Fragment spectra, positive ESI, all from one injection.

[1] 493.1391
**Very strong [> 50 %]** 130.0499 [C5H8NO3+] / 178.0325 [C9H8NOS+] / 241.0822 [C10H13N2O5+]
**Strong [15–50 %]** 84.0446 [C4H6NO+] / 112.0395 [C5H6NO2+] / 172.0605 [C7H10NO4+] / 199.0710 [C8H11N2O4+] / 219.0592 [C11H11N2OS+]
**Medium [4–15 %]** 153.0667 [C7H9N2O2+] / 154.0496 [C7H8NO3+]
Call: Likely formula C21H24N4O8S ([M+H]+, ion C21H25N4O8S+). Class: Carboxylic acids and derivatives. Eluted at 2.7 min.
Structure candidates for C21H24N4O8S [M+H]+, most likely first: CC(=O)NC(CCC(=O)NC(CSc1cc(O)cc2cccnc12)C(=O)NCC(=O)O)C(=O)O (in silico) 0.20 | something else 0.80

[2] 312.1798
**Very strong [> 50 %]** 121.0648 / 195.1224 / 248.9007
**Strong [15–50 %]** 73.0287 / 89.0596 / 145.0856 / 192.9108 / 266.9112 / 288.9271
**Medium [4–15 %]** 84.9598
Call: By mass alone: 145.0856 C7H13O3+, 121.0648 C8H9O+, 89.0596 C4H9O2+, 73.0287 C3H5O2+. Often a marker: 89.0596 (polyethylene glycol unit); isomers are possible. Formula: undetermined. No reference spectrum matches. Eluted at 2.7 min.

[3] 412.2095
**Very strong [> 50 %]** 104.1070 [C5H14NO+] / 184.0733 [C5H15NO4P+]
**Strong [15–50 %]** 86.0964 [C5H12N+] / 412.2096 [C17H35NO8P+ (precursor)]
**Medium [4–15 %]** 296.9738
**Weak [≤ 4 %]** 105.1101 / 242.2746 / 250.1439 / 256.8199 / 335.3306
Call: A weak lead: LPC 9:1;O, C17H34NO8P, [M+H]+. Eluted at 2.8 min.

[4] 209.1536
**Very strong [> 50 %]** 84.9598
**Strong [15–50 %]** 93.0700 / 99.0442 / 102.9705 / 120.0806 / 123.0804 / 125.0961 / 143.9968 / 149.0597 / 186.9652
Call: By mass alone: 125.0961 C8H13O+, 123.0804 C8H11O+, 99.0442 C5H7O2+, 93.0700 C7H9+. Formula: undetermined. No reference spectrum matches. Eluted at 2.8 min.

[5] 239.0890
**Very strong [> 50 %]** 239.0892 [C10H16NaO5+ (precursor)]
**Strong [15–50 %]** 89.0597 [C4H9O2+] / 133.0855 [C6H13O3+] / 217.0755
**Medium [4–15 %]** 165.0889 [C8H14NaO2+] / 235.0848
**Weak [≤ 4 %]** 57.0704 [C4H9+] / 84.9597 / 162.0209 / 216.9156
Call: Likely formula C10H16O5 ([M+Na]+, ion C10H16NaO5+). A better scan would help confirm this. Eluted at 2.8 min.

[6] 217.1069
**Very strong [> 50 %]** 155.0702 [C8H11O3+] / 173.0809 [C8H13O4+] / 217.1062 [C10H17O5+ (precursor)]
**Strong [15–50 %]** 111.0440 [C6H7O2+] / 129.0546 [C6H9O3+] / 157.0260 / 194.9430
**Medium [4–15 %]** 83.0492 [C5H7O+] / 89.0597 [C4H9O2+] / 101.0596 [C5H9O2+]
Call: [M+H]+ of C10H16O5; best candidate, uncertain: Lactone G (AA-DEG), O=C1CCCCC(=O)OCCOCCO1. Eluted at 2.8 min.
Structure candidates for C10H16O5 [M+H]+, most likely first: Lactone G (AA-DEG), O=C1CCCCC(=O)OCCOCCO1 0.60 | something else 0.40

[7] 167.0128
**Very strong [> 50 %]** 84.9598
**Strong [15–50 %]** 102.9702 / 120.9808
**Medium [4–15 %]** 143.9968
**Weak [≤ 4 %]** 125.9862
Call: Reads as inorganic or metal-containing ion. Eluted at 2.8 min.

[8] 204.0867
**Very strong [> 50 %]** 60.0448 [C2H6NO+]
**Strong [15–50 %]** 139.9825
**Medium [4–15 %]** 84.9598 / 85.0284 [C4H5O2+] / 163.0022 / 204.0866 [C8H14NO5+ (precursor)]
**Weak [≤ 4 %]** 112.0813 / 121.0646 / 145.0497 / 163.9405
Call: Best ion formula, uncertain: C8H14NO5+. A better scan would help confirm this. Eluted at 2.8 min.

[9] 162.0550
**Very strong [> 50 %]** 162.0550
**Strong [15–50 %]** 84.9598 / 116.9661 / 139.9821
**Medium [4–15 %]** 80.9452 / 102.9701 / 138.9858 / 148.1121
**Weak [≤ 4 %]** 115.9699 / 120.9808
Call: Reads as magnesium adduct ion (MgC3H12N3OS+). Eluted at 2.8 min.

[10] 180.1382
**Very strong [> 50 %]** 148.1121 [C10H14N+] / 163.1357 [C11H17N+•]
**Medium [4–15 %]** 56.9653 / 72.0808 [C4H10N+] / 97.9914 / 111.9683 / 129.9791 / 164.1387 / 174.9850 / 180.1383 [C11H18NO+ (precursor)]
Call: Best ion formula, uncertain: C11H18NO+. Eluted at 2.8 min.

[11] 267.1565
**Very strong [> 50 %]** 267.1566 [C13H24NaO4+ (precursor)]
**Strong [15–50 %]** 165.1271 [C11H17O+]
**Medium [4–15 %]** 81.0700 [C6H9+] / 123.1168 [C9H15+] / 191.1069
**Weak [≤ 4 %]** 63.0594
Call: Likely formula C13H24O4 ([M+Na]+, ion C13H24NaO4+). This ion alone may not settle the call. Eluted at 2.8 min.

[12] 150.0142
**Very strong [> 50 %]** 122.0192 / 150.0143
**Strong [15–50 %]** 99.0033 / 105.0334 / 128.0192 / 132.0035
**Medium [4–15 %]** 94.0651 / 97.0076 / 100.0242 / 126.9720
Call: Precursor loses H2O to 132.0035, CO to 122.0192. Formula: undetermined. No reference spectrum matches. Eluted at 2.8 min.

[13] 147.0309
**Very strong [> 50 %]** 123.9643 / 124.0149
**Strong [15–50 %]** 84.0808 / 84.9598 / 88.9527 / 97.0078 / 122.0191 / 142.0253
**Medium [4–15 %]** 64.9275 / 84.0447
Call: By mass alone: 84.0447 C4H6NO+. Formula: undetermined. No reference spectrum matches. Eluted at 2.8 min.

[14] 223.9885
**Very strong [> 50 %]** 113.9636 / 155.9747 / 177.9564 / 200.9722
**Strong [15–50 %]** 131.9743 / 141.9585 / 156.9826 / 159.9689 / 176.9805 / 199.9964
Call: Reads as inorganic or metal-containing ion. Eluted at 2.8 min.

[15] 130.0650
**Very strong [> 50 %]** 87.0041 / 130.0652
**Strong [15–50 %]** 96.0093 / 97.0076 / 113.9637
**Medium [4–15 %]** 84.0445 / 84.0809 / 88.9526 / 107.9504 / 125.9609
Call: Ion formula C9H8N+; adduct and structure open. This ion alone may not settle the call. Some main peaks are unassigned, so the spectrum may be mixed. Eluted at 2.8 min.

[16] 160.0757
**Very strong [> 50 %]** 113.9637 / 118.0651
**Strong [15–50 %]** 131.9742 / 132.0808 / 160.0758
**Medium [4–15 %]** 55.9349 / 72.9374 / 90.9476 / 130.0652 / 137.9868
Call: Ion formula C10H10NO+; adduct and structure open. Possibly formed in the source. Eluted at 2.8 min.

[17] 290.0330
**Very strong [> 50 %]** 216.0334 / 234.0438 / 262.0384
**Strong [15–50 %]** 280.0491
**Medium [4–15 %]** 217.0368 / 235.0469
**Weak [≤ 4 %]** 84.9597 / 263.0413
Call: Reads as calcium adduct ion (CaC12H12NO5+). Eluted at 2.8 min.

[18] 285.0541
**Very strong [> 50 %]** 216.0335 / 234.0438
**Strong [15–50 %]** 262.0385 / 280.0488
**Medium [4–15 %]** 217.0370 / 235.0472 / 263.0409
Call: Reads as calcium adduct ion (CaC13H13N2O3+). Eluted at 2.8 min.

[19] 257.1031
**Very strong [> 50 %]** 257.1033 [C13H13N4O2+ (precursor)]
**Strong [15–50 %]** 140.0682 / 186.1027 [C11H12N3+] / 214.0976 [C12H12N3O+]
**Weak [≤ 4 %]** 102.0915 / 104.1070 / 123.1170 / 171.0790 / 187.1055 / 215.1016
Call: Likely Lumiflavin, Cc1cc2nc3c(O)nc(=O)nc-3n(C)c2cc1C (C13H12N4O2, [M+H]+). Class: Pteridines and derivatives. Eluted at 2.8 min.
Structure candidates for C13H12N4O2 [M+H]+, most likely first: Lumiflavin, Cc1cc2nc3c(O)nc(=O)nc-3n(C)c2cc1C 0.81 | something else 0.19

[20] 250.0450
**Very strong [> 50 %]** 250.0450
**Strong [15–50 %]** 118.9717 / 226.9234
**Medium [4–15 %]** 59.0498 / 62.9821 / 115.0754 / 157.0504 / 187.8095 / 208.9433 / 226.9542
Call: Reads as inorganic or metal-containing ion. Eluted at 2.8 min.

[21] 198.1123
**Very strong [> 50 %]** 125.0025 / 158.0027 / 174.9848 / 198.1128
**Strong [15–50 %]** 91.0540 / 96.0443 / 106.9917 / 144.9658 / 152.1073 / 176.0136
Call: Best ion formula, uncertain: C10H16NO3+. Some main peaks are unassigned, so the spectrum may be mixed. Eluted at 2.9 min.

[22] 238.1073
**Very strong [> 50 %]** 120.0808 [C8H10N+]
**Strong [15–50 %]** 192.1019 [C11H14NO2+] / 220.1447
**Medium [4–15 %]** 166.0863 [C9H12NO2+] / 192.1493
**Weak [≤ 4 %]** 89.0598 / 113.0598 / 114.0633 / 121.0843
Call: [M+H]+ of C12H15NO4; best candidate, uncertain: N-lactoyl-phenylalanine, CC(O)C(=O)NC(Cc1ccccc1)C(=O)O. Class: Carboxylic acids and derivatives. Eluted at 2.9 min.
Structure candidates for C12H15NO4 [M+H]+, most likely first: N-lactoyl-phenylalanine, CC(O)C(=O)NC(Cc1ccccc1)C(=O)O 0.57 | 3-hydroxypropionyl phenylalanine, O=C(CCO)NC(Cc1ccccc1)C(=O)O 0.07 | something else 0.36

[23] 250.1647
**Very strong [> 50 %]** 59.0496 [C3H7O+] / 113.0598 [C6H9O2+]
**Strong [15–50 %]** 143.0342 / 157.0495
**Medium [4–15 %]** 114.0631 / 193.0849 / 203.9386 / 226.9234 / 226.9534 / 232.9283
Call: Likely formula C11H20O5 ([M+NH4]+, ion C11H24NO5+). Eluted at 2.9 min.

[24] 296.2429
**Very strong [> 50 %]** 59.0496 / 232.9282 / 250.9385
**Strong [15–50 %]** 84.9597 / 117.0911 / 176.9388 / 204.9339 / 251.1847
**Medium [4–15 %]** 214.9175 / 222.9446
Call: Best ion formula, uncertain: C14H34NO5+. Some main peaks are unassigned, so the spectrum may be mixed. Eluted at 2.9 min.

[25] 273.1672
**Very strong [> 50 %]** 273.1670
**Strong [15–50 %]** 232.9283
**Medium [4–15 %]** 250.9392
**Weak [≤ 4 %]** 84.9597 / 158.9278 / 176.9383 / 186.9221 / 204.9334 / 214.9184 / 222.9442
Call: Reads as inorganic or metal-containing ion. Eluted at 2.9 min.

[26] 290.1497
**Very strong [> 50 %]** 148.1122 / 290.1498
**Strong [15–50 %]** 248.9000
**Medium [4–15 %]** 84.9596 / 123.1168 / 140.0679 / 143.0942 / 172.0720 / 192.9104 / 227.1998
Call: By mass alone: 172.0720 C6H10N3O3+, 148.1122 C10H14N+, 123.1168 C9H15+. Candidate ion formulas, none certain: C15H20N3O3+ 0.15. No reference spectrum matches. Eluted at 2.9 min.

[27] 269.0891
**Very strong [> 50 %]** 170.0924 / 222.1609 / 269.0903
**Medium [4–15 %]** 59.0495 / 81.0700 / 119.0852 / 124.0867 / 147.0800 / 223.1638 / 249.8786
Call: Best ion formula, uncertain: C13H14N2NaO3+. A better scan would help confirm this. Eluted at 3.0 min.

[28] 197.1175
**Very strong [> 50 %]** 135.1167 [C10H15+] / 174.9853 / 179.1064 [C11H15O2+] / 197.1165 [C11H17O3+ (precursor)]
**Strong [15–50 %]** 107.0855 [C8H11+] / 113.9638 / 131.9741 / 133.1010 [C10H13+] / 151.0760 [C9H11O2+] / 161.0961 [C11H13O+]
Call: [M+H]+ of C11H16O3; probably Loliolide, CC1(C)CC(O)CC2(C)OC(=O)C=C12 or a near isomer. Eluted at 3.0 min.
Structure candidates for C11H16O3 [M+H]+, most likely first: Loliolide, CC1(C)CC(O)CC2(C)OC(=O)C=C12 0.48 | Cancrolide B, CC=CCC1=C(CC(C)O)C(=O)OC1 0.08 | Pestalafuranone G, CC=CC1=C(CCC(C)O)COC1=O 0.07 | something else 0.37

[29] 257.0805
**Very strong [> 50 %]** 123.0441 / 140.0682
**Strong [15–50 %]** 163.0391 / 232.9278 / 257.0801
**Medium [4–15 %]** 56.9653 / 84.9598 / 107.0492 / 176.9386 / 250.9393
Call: Best ion formula, uncertain: C15H13O4+. Possibly formed in the source. Some main peaks are unassigned, so the spectrum may be mixed. Eluted at 3.0 min.

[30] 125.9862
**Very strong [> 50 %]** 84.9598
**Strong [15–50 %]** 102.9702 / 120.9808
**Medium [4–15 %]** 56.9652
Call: Reads as calcium adduct ion (CaC3H4NO2+). Eluted at 3.0 min.
